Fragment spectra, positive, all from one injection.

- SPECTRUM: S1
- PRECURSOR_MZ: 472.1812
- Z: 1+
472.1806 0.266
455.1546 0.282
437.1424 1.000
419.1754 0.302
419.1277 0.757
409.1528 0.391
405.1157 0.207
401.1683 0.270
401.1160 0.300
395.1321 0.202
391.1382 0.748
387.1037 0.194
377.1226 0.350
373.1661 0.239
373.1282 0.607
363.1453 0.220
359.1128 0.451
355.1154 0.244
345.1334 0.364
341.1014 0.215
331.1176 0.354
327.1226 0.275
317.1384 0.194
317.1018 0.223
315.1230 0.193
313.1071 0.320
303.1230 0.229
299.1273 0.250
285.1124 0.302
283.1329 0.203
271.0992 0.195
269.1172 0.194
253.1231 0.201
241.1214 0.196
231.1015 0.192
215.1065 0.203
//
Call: Ion formula C21H30NO11+; adduct and structure open. Elutes at 4.2 min.
Fragment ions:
- 215.1065 C14H15O2+
- 231.1015 C14H15O3+
- 253.1231 C17H17O2+
- 283.1329 C18H19O3+ (loss of C3H11NO8)
- 299.1273 C18H19O4+ (loss of C3H11NO7)
- 303.1230 C17H19O5+ (loss of C4H11NO6)
- 313.1071 C18H17O5+ (loss of C3H13NO6)
- 315.1230 C18H19O5+ (loss of C3H11NO6)
- 317.1384 C18H21O5+ (loss of C3H9NO6)
- 327.1226 C19H19O5+ (loss of C2H11NO6)
- 331.1176 C18H19O6+ (loss of C3H11NO5)
- 341.1014 C19H17O6+ (loss of C2H13NO5)
- 345.1334 C19H21O6+ (loss of C2H9NO5)
- 359.1128 C19H19O7+ (loss of C2H11NO4)
- 363.1453 C19H23O7+ (loss of C2H7NO4)
- 373.1282 C20H21O7+ (loss of CH9NO4)
- 377.1226 C19H21O8+ (loss of C2H9NO3)
- 391.1382 C20H23O8+ (loss of CH7NO3)
- 401.1683 C18H27NO9+•
- 455.1546 C21H27O11+ (loss of NH3)
- 472.1806 precursor

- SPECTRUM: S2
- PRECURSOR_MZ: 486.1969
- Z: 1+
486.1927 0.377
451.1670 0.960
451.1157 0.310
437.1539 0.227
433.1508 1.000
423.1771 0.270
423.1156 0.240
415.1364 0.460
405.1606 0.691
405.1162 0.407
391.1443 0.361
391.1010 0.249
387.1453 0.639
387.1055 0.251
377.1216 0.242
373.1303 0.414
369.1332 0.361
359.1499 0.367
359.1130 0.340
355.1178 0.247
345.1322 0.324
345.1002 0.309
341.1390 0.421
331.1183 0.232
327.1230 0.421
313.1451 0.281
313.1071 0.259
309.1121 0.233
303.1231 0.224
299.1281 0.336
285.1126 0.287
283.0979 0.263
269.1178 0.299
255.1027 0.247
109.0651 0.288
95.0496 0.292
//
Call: Likely formula C22H28O11 ([M+NH4]+, ion C22H32NO11+). This scan alone may not settle the call. Elutes at 4.2 min.
Fragment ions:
- 95.0496 C6H7O+
- 109.0651 C7H9O+
- 255.1027 C16H15O3+
- 303.1231 C17H19O5+ (loss of C5H13NO6)
- 309.1121 C19H17O4+ (loss of C3H15NO7)
- 313.1451 C19H21O4+ (loss of C3H11NO7)
- 327.1230 C19H19O5+ (loss of C3H13NO6)
- 341.1390 C20H21O5+ (loss of C2H11NO6)
- 355.1178 C20H19O6+ (loss of C2H13NO5)
- 359.1130 C19H19O7+ (loss of C3H13NO4)
- 359.1499 C20H23O6+ (loss of C2H9NO5)
- 369.1332 C21H21O6+ (loss of CH11NO5)
- 373.1303 C20H21O7+ (loss of C2H11NO4)
- 387.1453 C21H23O7+ (loss of CH9NO4)
- 433.1508 C22H25O9+ (loss of 2 H2O + NH3)
- 486.1927 precursor

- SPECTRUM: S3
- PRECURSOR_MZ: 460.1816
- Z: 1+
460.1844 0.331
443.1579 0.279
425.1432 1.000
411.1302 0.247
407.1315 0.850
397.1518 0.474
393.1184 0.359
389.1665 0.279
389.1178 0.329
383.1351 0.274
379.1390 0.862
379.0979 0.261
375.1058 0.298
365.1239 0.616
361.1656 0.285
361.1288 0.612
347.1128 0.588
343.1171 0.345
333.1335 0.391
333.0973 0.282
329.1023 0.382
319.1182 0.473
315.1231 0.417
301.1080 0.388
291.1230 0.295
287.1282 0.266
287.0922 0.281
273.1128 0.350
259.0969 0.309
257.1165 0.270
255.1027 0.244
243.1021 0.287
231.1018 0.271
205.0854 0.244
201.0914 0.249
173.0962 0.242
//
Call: Likely formula C20H26O11 ([M+NH4]+, ion C20H30NO11+). Elutes at 4.2 min.
Fragment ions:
- 173.0962 C12H13O+
- 201.0914 C13H13O2+
- 231.1018 C14H15O3+
- 243.1021 C15H15O3+
- 287.1282 C17H19O4+ (loss of C3H11NO7)
- 291.1230 C16H19O5+ (loss of C4H11NO6)
- 301.1080 C17H17O5+ (loss of C3H13NO6)
- 315.1231 C18H19O5+ (loss of C2H11NO6)
- 319.1182 C17H19O6+ (loss of C3H11NO5)
- 329.1023 C18H17O6+ (loss of C2H13NO5)
- 333.0973 C17H17O7+ (loss of C3H13NO4)
- 333.1335 C18H21O6+ (loss of C2H9NO5)
- 343.1171 C19H19O6+ (loss of CH11NO5)
- 347.1128 C18H19O7+ (loss of C2H11NO4)
- 361.1288 C19H21O7+ (loss of CH9NO4)
- 365.1239 C18H21O8+ (loss of C2H9NO3)
- 379.1390 C19H23O8+ (loss of CH7NO3)
- 383.1351 C18H23O9+ (loss of C2H7NO2)
- 393.1184 C19H21O9+ (loss of CH9NO2)
- 397.1518 C19H25O9+ (loss of CH5NO2)
- 411.1302 C19H23O10+ (loss of CH7NO)
- 443.1579 C20H27O11+ (loss of NH3)
- 460.1844 precursor

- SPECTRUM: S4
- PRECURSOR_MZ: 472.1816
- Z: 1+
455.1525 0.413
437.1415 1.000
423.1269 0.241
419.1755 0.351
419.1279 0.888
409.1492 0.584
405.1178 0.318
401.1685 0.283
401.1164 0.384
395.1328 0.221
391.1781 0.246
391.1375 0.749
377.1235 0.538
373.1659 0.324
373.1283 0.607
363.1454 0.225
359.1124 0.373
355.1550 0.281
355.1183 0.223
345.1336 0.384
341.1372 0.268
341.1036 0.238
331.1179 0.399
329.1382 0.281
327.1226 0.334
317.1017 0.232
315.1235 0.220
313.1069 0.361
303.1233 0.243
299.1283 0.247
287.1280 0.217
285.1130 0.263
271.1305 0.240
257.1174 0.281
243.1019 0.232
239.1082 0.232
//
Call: Ion formula C21H30NO11+; adduct and structure open. Elutes at 4.3 min.
Fragment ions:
- 239.1082 C16H15O2+
- 243.1019 C15H15O3+
- 257.1174 C16H17O3+
- 287.1280 C17H19O4+ (loss of C4H11NO7)
- 299.1283 C18H19O4+ (loss of C3H11NO7)
- 303.1233 C17H19O5+ (loss of C4H11NO6)
- 313.1069 C18H17O5+ (loss of C3H13NO6)
- 315.1235 C18H19O5+ (loss of C3H11NO6)
- 327.1226 C19H19O5+ (loss of C2H11NO6)
- 329.1382 C19H21O5+ (loss of C2H9NO6)
- 331.1179 C18H19O6+ (loss of C3H11NO5)
- 341.1036 C19H17O6+ (loss of C2H13NO5)
- 345.1336 C19H21O6+ (loss of C2H9NO5)
- 355.1183 C20H19O6+ (loss of CH11NO5)
- 359.1124 C19H19O7+ (loss of C2H11NO4)
- 363.1454 C19H23O7+ (loss of C2H7NO4)
- 373.1283 C20H21O7+ (loss of CH9NO4)
- 377.1235 C19H21O8+ (loss of C2H9NO3)
- 401.1685 C18H27NO9+•
- 405.1178 C20H21O9+ (loss of CH9NO2)
- 409.1492 C20H25O9+ (loss of CH5NO2)

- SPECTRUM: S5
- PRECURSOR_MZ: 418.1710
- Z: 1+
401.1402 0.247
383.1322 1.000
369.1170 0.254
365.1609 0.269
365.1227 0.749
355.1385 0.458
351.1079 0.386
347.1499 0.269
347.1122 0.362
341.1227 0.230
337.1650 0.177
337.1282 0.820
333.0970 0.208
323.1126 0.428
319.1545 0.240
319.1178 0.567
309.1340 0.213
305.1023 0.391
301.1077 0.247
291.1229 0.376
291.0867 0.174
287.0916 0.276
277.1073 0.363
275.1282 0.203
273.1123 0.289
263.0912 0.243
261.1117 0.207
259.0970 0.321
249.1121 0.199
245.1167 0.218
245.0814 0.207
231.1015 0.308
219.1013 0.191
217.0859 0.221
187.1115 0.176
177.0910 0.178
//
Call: Likely formula C18H24O10 ([M+NH4]+, ion C18H28NO10+). Elutes at 4.3 min.
Fragment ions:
- 177.0910 C11H13O2+
- 187.1115 C13H15O+
- 217.0859 C13H13O3+
- 219.1013 C13H15O3+ (loss of C5H13NO7)
- 249.1121 C14H17O4+ (loss of C4H11NO6)
- 259.0970 C15H15O4+ (loss of C3H13NO6)
- 273.1123 C16H17O4+ (loss of C2H11NO6)
- 275.1282 C16H19O4+ (loss of C2H9NO6)
- 277.1073 C15H17O5+ (loss of C3H11NO5)
- 287.0916 C16H15O5+ (loss of C2H13NO5)
- 291.0867 C15H15O6+ (loss of C3H13NO4)
- 291.1229 C16H19O5+ (loss of C2H9NO5)
- 301.1077 C17H17O5+ (loss of CH11NO5)
- 305.1023 C16H17O6+ (loss of C2H11NO4)
- 309.1340 C16H21O6+ (loss of C2H7NO4)
- 319.1178 C17H19O6+ (loss of CH9NO4)
- 323.1126 C16H19O7+ (loss of C2H9NO3)
- 333.0970 C17H17O7+ (loss of CH11NO3)
- 337.1282 C17H21O7+ (loss of CH7NO3)
- 341.1227 C16H21O8+ (loss of C2H7NO2)
- 347.1122 C18H19O7+ (loss of H9NO3)
- 351.1079 C17H19O8+ (loss of CH9NO2)
- 355.1385 C17H23O8+ (loss of CH5NO2)
- 365.1227 C18H21O8+ (loss of 2 H2O + NH3)

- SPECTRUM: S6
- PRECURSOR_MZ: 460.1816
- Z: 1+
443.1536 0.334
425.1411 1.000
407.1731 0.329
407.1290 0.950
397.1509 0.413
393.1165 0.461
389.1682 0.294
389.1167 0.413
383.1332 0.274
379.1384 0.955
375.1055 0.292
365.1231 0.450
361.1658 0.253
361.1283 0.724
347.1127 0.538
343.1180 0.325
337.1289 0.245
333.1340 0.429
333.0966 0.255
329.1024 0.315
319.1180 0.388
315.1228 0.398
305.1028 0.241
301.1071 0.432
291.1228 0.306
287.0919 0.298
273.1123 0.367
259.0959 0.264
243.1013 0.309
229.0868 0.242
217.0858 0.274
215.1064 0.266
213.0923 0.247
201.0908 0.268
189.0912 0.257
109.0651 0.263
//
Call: Ion formula C20H30NO11+; adduct and structure open. Elutes at 4.4 min.
Fragment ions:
- 109.0651 C7H9O+
- 189.0912 C12H13O2+
- 201.0908 C13H13O2+
- 213.0923 C14H13O2+
- 215.1064 C14H15O2+
- 217.0858 C13H13O3+
- 229.0868 C14H13O3+
- 243.1013 C15H15O3+
- 291.1228 C16H19O5+ (loss of C4H11NO6)
- 301.1071 C17H17O5+ (loss of C3H13NO6)
- 315.1228 C18H19O5+ (loss of C2H11NO6)
- 319.1180 C17H19O6+ (loss of C3H11NO5)
- 329.1024 C18H17O6+ (loss of C2H13NO5)
- 333.0966 C17H17O7+ (loss of C3H13NO4)
- 333.1340 C18H21O6+ (loss of C2H9NO5)
- 337.1289 C17H21O7+ (loss of C3H9NO4)
- 343.1180 C19H19O6+ (loss of CH11NO5)
- 347.1127 C18H19O7+ (loss of C2H11NO4)
- 361.1283 C19H21O7+ (loss of CH9NO4)
- 365.1231 C18H21O8+ (loss of C2H9NO3)
- 379.1384 C19H23O8+ (loss of CH7NO3)
- 383.1332 C18H23O9+ (loss of C2H7NO2)
- 389.1682 C17H27NO9+•
- 397.1509 C19H25O9+ (loss of CH5NO2)

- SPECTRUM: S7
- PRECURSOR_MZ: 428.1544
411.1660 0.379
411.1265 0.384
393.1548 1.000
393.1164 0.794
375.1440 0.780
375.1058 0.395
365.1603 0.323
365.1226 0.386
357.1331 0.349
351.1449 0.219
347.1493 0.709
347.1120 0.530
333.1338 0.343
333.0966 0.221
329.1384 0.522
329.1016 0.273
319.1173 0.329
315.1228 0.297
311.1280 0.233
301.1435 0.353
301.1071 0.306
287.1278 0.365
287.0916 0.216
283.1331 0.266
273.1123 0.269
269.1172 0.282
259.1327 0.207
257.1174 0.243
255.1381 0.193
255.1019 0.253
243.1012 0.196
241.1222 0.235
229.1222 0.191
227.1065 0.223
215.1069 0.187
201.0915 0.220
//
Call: Likely formula C19H22O10 ([M+NH4]+, ion C19H26NO10+). Elutes at 4.4 min.
Fragment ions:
- 201.0915 C13H13O2+
- 215.1069 C14H15O2+
- 227.1065 C15H15O2+
- 229.1222 C15H17O2+ (loss of C4H9NO8)
- 241.1222 C16H17O2+ (loss of C3H9NO8)
- 243.1012 C15H15O3+ (loss of C4H11NO7)
- 255.1019 C16H15O3+ (loss of C3H11NO7)
- 255.1381 C17H19O2+ (loss of C2H7NO8)
- 257.1174 C16H17O3+ (loss of C3H9NO7)
- 259.1327 C16H19O3+ (loss of C3H7NO7)
- 269.1172 C17H17O3+ (loss of C2H9NO7)
- 273.1123 C16H17O4+ (loss of C3H9NO6)
- 283.1331 C18H19O3+ (loss of CH7NO7)
- 287.0916 C16H15O5+ (loss of C3H11NO5)
- 287.1278 C17H19O4+ (loss of C2H7NO6)
- 301.1071 C17H17O5+ (loss of C2H9NO5)
- 301.1435 C18H21O4+ (loss of CH5NO6)
- 315.1228 C18H19O5+ (loss of CH7NO5)
- 319.1173 C17H19O6+ (loss of C2H7NO4)
- 329.1016 C18H17O6+ (loss of CH9NO4)
- 333.0966 C17H17O7+ (loss of C2H9NO3)
- 333.1338 C18H21O6+ (loss of CH5NO4)
- 347.1120 C18H19O7+ (loss of CH7NO3)
- 351.1449 C18H23O7+ (loss of CH3NO3)
- 365.1226 C18H21O8+ (loss of CH5NO2)

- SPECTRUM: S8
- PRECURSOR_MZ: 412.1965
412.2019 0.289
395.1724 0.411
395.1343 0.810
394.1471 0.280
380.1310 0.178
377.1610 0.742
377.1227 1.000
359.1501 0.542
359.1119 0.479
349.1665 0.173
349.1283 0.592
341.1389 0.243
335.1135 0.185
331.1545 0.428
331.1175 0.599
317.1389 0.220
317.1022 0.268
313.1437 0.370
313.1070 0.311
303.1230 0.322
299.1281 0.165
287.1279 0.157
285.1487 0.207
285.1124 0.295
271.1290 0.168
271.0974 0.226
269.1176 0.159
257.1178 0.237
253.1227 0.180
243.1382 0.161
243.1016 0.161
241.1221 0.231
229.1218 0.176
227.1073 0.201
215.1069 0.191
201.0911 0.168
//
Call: Likely formula C20H26O8 ([M+NH4]+, ion C20H30NO8+). Elutes at 4.4 min.
Fragment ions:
- 201.0911 C13H13O2+
- 215.1069 C14H15O2+ (loss of C6H15NO6)
- 243.1382 C16H19O2+ (loss of C4H11NO6)
- 253.1227 C17H17O2+ (loss of C3H13NO6)
- 269.1176 C17H17O3+ (loss of C3H13NO5)
- 285.1124 C17H17O4+ (loss of C3H13NO4)
- 285.1487 C18H21O3+ (loss of C2H9NO5)
- 287.1279 C17H19O4+ (loss of C3H11NO4)
- 299.1281 C18H19O4+ (loss of C2H11NO4)
- 303.1230 C17H19O5+ (loss of C3H11NO3)
- 313.1070 C18H17O5+ (loss of C2H13NO3)
- 313.1437 C19H21O4+ (loss of CH9NO4)
- 317.1022 C17H17O6+ (loss of C3H13NO2)
- 317.1389 C18H21O5+ (loss of C2H9NO3)
- 331.1175 C18H19O6+ (loss of C2H11NO2)
- 331.1545 C19H23O5+ (loss of CH7NO3)
- 335.1135 C17H19O7+ (loss of C3H11NO)
- 341.1389 C20H21O5+ (loss of H9NO3)
- 349.1283 C18H21O7+ (loss of C2H9NO)
- 349.1665 C19H25O6+ (loss of CH5NO2)
- 359.1501 C20H23O6+ (loss of 2 H2O + NH3)
- 377.1610 C20H25O7+ (loss of H2O + NH3)
- 395.1724 C20H27O8+ (loss of NH3)
- 412.2019 precursor

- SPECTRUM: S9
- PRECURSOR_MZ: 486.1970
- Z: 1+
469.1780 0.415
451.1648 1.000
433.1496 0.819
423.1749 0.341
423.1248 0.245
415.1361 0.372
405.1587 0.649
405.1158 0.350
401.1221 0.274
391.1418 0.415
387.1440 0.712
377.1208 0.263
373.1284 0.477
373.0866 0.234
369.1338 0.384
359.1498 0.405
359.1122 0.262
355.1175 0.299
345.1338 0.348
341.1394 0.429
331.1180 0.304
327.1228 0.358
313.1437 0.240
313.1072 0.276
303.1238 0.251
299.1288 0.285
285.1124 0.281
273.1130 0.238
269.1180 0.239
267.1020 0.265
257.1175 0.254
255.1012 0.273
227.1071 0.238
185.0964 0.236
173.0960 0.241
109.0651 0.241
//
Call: Ion formula C22H32NO11+; adduct and structure open. Elutes at 4.4 min.
Fragment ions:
- 109.0651 C7H9O+
- 173.0960 C12H13O+
- 185.0964 C13H13O+
- 227.1071 C15H15O2+
- 255.1012 C16H15O3+
- 257.1175 C16H17O3+
- 267.1020 C17H15O3+
- 273.1130 C16H17O4+
- 303.1238 C17H19O5+ (loss of C5H13NO6)
- 313.1437 C19H21O4+ (loss of C3H11NO7)
- 327.1228 C19H19O5+ (loss of C3H13NO6)
- 341.1394 C20H21O5+ (loss of C2H11NO6)
- 345.1338 C19H21O6+ (loss of C3H11NO5)
- 355.1175 C20H19O6+ (loss of C2H13NO5)
- 359.1122 C19H19O7+ (loss of C3H13NO4)
- 359.1498 C20H23O6+ (loss of C2H9NO5)
- 369.1338 C21H21O6+ (loss of CH11NO5)
- 373.1284 C20H21O7+ (loss of C2H11NO4)
- 387.1440 C21H23O7+ (loss of CH9NO4)
- 423.1749 C17H29NO11+•
- 433.1496 C22H25O9+ (loss of 2 H2O + NH3)

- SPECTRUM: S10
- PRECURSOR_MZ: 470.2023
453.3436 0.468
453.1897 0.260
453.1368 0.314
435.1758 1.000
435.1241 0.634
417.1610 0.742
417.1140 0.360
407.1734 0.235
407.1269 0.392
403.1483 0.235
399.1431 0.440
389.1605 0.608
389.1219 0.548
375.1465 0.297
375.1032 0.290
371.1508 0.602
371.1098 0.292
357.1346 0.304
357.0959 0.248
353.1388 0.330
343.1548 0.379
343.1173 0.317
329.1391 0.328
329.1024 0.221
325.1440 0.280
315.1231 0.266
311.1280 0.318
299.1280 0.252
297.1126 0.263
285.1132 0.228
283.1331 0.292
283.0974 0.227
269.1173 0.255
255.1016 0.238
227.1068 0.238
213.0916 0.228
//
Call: Ion formula C22H32NO10+; adduct and structure open. Elutes at 4.4 min.

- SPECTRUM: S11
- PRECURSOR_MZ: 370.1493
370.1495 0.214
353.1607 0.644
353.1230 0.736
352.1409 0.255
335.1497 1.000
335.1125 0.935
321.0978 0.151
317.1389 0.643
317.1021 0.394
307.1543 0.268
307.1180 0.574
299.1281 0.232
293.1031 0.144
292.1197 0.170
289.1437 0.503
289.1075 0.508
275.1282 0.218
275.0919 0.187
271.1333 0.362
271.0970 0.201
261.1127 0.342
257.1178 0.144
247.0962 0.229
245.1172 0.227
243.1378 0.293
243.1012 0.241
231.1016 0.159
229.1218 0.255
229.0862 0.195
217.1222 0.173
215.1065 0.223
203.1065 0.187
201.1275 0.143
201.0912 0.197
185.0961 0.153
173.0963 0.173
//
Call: Ion formula C17H24NO8+; adduct and structure open. Elutes at 4.5 min.
Fragment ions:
- 173.0963 C12H13O+ (loss of C5H11NO7)
- 185.0961 C13H13O+ (loss of C4H11NO7)
- 201.0912 C13H13O2+ (loss of C4H11NO6)
- 201.1275 C14H17O+ (loss of C3H7NO7)
- 203.1065 C13H15O2+ (loss of C4H9NO6)
- 215.1065 C14H15O2+ (loss of C3H9NO6)
- 217.1222 C14H17O2+ (loss of C3H7NO6)
- 229.0862 C14H13O3+ (loss of C3H11NO5)
- 231.1016 C14H15O3+ (loss of C3H9NO5)
- 243.1378 C16H19O2+ (loss of CH5NO6)
- 245.1172 C15H17O3+ (loss of C2H7NO5)
- 247.0962 C14H15O4+ (loss of C3H9NO4)
- 257.1178 C16H17O3+ (loss of CH7NO5)
- 261.1127 C15H17O4+ (loss of C2H7NO4)
- 271.0970 C16H15O4+ (loss of CH9NO4)
- 275.0919 C15H15O5+ (loss of C2H9NO3)
- 275.1282 C16H19O4+ (loss of CH5NO4)
- 289.1075 C16H17O5+ (loss of CH7NO3)
- 292.1197 C15H18NO5+ (loss of C2H6O3)
- 293.1031 C15H17O6+ (loss of C2H7NO2)
- 307.1180 C16H19O6+ (loss of CH5NO2)
- 317.1021 C17H17O6+ (loss of 2 H2O + NH3)
- 321.0978 C16H17O7+ (loss of CH7NO)
- 335.1125 C17H19O7+ (loss of H2O + NH3)
- 352.1409 C17H22NO7+ (loss of H2O)
- 353.1230 C17H21O8+ (loss of NH3)
- 370.1495 precursor

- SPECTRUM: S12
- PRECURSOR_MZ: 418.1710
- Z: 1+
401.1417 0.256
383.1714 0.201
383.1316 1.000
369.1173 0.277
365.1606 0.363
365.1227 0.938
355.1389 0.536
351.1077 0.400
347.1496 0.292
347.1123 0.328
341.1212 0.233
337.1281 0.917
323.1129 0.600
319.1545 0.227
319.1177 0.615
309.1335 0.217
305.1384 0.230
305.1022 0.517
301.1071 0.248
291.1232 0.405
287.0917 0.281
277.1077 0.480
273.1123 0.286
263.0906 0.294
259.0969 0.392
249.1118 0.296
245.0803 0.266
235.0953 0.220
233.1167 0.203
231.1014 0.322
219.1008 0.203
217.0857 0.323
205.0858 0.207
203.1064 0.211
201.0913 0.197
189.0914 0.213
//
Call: Likely formula C18H24O10 ([M+NH4]+, ion C18H28NO10+). Elutes at 4.5 min.
Fragment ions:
- 189.0914 C12H13O2+
- 201.0913 C13H13O2+
- 203.1064 C13H15O2+
- 205.0858 C12H13O3+
- 217.0857 C13H13O3+
- 249.1118 C14H17O4+ (loss of C4H11NO6)
- 259.0969 C15H15O4+ (loss of C3H13NO6)
- 273.1123 C16H17O4+ (loss of C2H11NO6)
- 277.1077 C15H17O5+ (loss of C3H11NO5)
- 287.0917 C16H15O5+ (loss of C2H13NO5)
- 291.1232 C16H19O5+ (loss of C2H9NO5)
- 301.1071 C17H17O5+ (loss of CH11NO5)
- 305.1022 C16H17O6+ (loss of C2H11NO4)
- 305.1384 C17H21O5+ (loss of CH7NO5)
- 309.1335 C16H21O6+ (loss of C2H7NO4)
- 319.1177 C17H19O6+ (loss of CH9NO4)
- 323.1129 C16H19O7+ (loss of C2H9NO3)
- 337.1281 C17H21O7+ (loss of CH7NO3)
- 347.1123 C18H19O7+ (loss of H9NO3)
- 351.1077 C17H19O8+ (loss of CH9NO2)
- 355.1389 C17H23O8+ (loss of CH5NO2)
- 365.1227 C18H21O8+ (loss of 2 H2O + NH3)

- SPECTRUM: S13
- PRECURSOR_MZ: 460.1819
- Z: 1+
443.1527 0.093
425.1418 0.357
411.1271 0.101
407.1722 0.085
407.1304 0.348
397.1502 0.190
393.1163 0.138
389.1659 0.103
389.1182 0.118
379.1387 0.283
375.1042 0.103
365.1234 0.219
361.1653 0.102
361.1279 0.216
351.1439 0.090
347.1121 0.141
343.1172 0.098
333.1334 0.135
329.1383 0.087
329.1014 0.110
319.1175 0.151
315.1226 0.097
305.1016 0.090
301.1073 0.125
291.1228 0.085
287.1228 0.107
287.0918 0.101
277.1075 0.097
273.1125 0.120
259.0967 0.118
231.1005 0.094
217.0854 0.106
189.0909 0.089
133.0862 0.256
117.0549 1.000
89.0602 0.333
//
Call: Likely formula C20H26O11 ([M+NH4]+, ion C20H30NO11+). Elutes at 4.5 min.
Fragment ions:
- 89.0602 C4H9O2+
- 117.0549 C5H9O3+
- 133.0862 C6H13O3+
- 189.0909 C12H13O2+
- 277.1075 C15H17O5+ (loss of C5H13NO6)
- 291.1228 C16H19O5+ (loss of C4H11NO6)
- 301.1073 C17H17O5+ (loss of C3H13NO6)
- 315.1226 C18H19O5+ (loss of C2H11NO6)
- 319.1175 C17H19O6+ (loss of C3H11NO5)
- 329.1383 C19H21O5+ (loss of CH9NO6)
- 333.1334 C18H21O6+ (loss of C2H9NO5)
- 343.1172 C19H19O6+ (loss of CH11NO5)
- 347.1121 C18H19O7+ (loss of C2H11NO4)
- 351.1439 C18H23O7+ (loss of C2H7NO4)
- 361.1279 C19H21O7+ (loss of CH9NO4)
- 365.1234 C18H21O8+ (loss of C2H9NO3)
- 379.1387 C19H23O8+ (loss of CH7NO3)
- 397.1502 C19H25O9+ (loss of CH5NO2)

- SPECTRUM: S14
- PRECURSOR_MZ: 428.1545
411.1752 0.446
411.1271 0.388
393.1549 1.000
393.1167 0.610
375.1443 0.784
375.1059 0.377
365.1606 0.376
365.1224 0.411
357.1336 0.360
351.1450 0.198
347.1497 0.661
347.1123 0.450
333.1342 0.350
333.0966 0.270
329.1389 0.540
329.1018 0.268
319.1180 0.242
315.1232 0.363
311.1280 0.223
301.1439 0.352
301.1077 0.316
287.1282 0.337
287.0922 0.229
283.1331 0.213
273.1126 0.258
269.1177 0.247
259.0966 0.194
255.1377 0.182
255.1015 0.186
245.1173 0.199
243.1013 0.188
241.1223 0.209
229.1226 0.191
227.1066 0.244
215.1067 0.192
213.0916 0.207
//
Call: Likely formula C19H22O10 ([M+NH4]+, ion C19H26NO10+). Elutes at 4.5 min.
Fragment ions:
- 213.0916 C14H13O2+
- 215.1067 C14H15O2+
- 227.1066 C15H15O2+
- 229.1226 C15H17O2+ (loss of C4H9NO8)
- 241.1223 C16H17O2+ (loss of C3H9NO8)
- 243.1013 C15H15O3+ (loss of C4H11NO7)
- 245.1173 C15H17O3+ (loss of C4H9NO7)
- 255.1015 C16H15O3+ (loss of C3H11NO7)
- 255.1377 C17H19O2+ (loss of C2H7NO8)
- 259.0966 C15H15O4+ (loss of C4H11NO6)
- 269.1177 C17H17O3+ (loss of C2H9NO7)
- 273.1126 C16H17O4+ (loss of C3H9NO6)
- 283.1331 C18H19O3+ (loss of CH7NO7)
- 287.0922 C16H15O5+ (loss of C3H11NO5)
- 287.1282 C17H19O4+ (loss of C2H7NO6)
- 301.1077 C17H17O5+ (loss of C2H9NO5)
- 301.1439 C18H21O4+ (loss of CH5NO6)
- 315.1232 C18H19O5+ (loss of CH7NO5)
- 319.1180 C17H19O6+ (loss of C2H7NO4)
- 329.1018 C18H17O6+ (loss of CH9NO4)
- 333.0966 C17H17O7+ (loss of C2H9NO3)
- 333.1342 C18H21O6+ (loss of CH5NO4)
- 347.1123 C18H19O7+ (loss of CH7NO3)
- 351.1450 C18H23O7+ (loss of CH3NO3)

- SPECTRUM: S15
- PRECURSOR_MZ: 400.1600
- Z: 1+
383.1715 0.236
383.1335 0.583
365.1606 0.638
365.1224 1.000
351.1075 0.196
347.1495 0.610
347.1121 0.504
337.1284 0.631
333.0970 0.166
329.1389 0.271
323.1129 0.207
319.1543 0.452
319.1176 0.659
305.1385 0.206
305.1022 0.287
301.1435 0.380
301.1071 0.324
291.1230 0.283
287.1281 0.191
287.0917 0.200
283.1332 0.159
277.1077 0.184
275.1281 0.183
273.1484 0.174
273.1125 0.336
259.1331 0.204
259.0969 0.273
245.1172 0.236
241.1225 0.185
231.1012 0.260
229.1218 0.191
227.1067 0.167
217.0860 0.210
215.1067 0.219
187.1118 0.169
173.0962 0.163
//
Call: Likely formula C18H22O9 ([M+NH4]+, ion C18H26NO9+). Elutes at 4.5 min.
Fragment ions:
- 173.0962 C12H13O+
- 187.1118 C13H15O+
- 215.1067 C14H15O2+ (loss of C4H11NO7)
- 217.0860 C13H13O3+ (loss of C5H13NO6)
- 227.1067 C15H15O2+ (loss of C3H11NO7)
- 241.1225 C16H17O2+ (loss of C2H9NO7)
- 245.1172 C15H17O3+ (loss of C3H9NO6)
- 259.0969 C15H15O4+ (loss of C3H11NO5)
- 259.1331 C16H19O3+ (loss of C2H7NO6)
- 273.1125 C16H17O4+ (loss of C2H9NO5)
- 273.1484 C17H21O3+ (loss of CH5NO6)
- 275.1281 C16H19O4+ (loss of C2H7NO5)
- 277.1077 C15H17O5+ (loss of C3H9NO4)
- 287.0917 C16H15O5+ (loss of C2H11NO4)
- 287.1281 C17H19O4+ (loss of CH7NO5)
- 291.1230 C16H19O5+ (loss of C2H7NO4)
- 301.1071 C17H17O5+ (loss of CH9NO4)
- 305.1022 C16H17O6+ (loss of C2H9NO3)
- 305.1385 C17H21O5+ (loss of CH5NO4)
- 319.1176 C17H19O6+ (loss of CH7NO3)
- 323.1129 C16H19O7+ (loss of C2H7NO2)
- 333.0970 C17H17O7+ (loss of CH9NO2)
- 337.1284 C17H21O7+ (loss of CH5NO2)
- 347.1121 C18H19O7+ (loss of 2 H2O + NH3)
- 351.1075 C17H19O8+ (loss of CH7NO)
- 383.1335 C18H23O9+ (loss of NH3)

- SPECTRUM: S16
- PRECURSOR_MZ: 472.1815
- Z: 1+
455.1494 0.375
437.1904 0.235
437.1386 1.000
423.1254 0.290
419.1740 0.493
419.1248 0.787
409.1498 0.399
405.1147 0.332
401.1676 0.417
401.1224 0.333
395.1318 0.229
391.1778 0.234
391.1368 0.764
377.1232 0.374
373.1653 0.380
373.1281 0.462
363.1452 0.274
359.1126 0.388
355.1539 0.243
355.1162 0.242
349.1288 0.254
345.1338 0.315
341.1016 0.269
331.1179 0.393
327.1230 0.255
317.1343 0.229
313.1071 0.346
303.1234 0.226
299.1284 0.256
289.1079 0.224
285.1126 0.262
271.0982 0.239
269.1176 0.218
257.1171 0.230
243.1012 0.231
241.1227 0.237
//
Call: Ion formula C21H30NO11+; adduct and structure open. Elutes at 4.5 min.
Fragment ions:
- 241.1227 C16H17O2+
- 243.1012 C15H15O3+
- 257.1171 C16H17O3+
- 289.1079 C16H17O5+ (loss of C5H13NO6)
- 299.1284 C18H19O4+ (loss of C3H11NO7)
- 303.1234 C17H19O5+ (loss of C4H11NO6)
- 313.1071 C18H17O5+ (loss of C3H13NO6)
- 327.1230 C19H19O5+ (loss of C2H11NO6)
- 331.1179 C18H19O6+ (loss of C3H11NO5)
- 341.1016 C19H17O6+ (loss of C2H13NO5)
- 345.1338 C19H21O6+ (loss of C2H9NO5)
- 349.1288 C18H21O7+ (loss of C3H9NO4)
- 359.1126 C19H19O7+ (loss of C2H11NO4)
- 363.1452 C19H23O7+ (loss of C2H7NO4)
- 373.1281 C20H21O7+ (loss of CH9NO4)
- 377.1232 C19H21O8+ (loss of C2H9NO3)
- 401.1676 C18H27NO9+•
- 409.1498 C20H25O9+ (loss of CH5NO2)

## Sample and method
Source given for the study: environmental samples
Acquired on: Q Exactive
Preparation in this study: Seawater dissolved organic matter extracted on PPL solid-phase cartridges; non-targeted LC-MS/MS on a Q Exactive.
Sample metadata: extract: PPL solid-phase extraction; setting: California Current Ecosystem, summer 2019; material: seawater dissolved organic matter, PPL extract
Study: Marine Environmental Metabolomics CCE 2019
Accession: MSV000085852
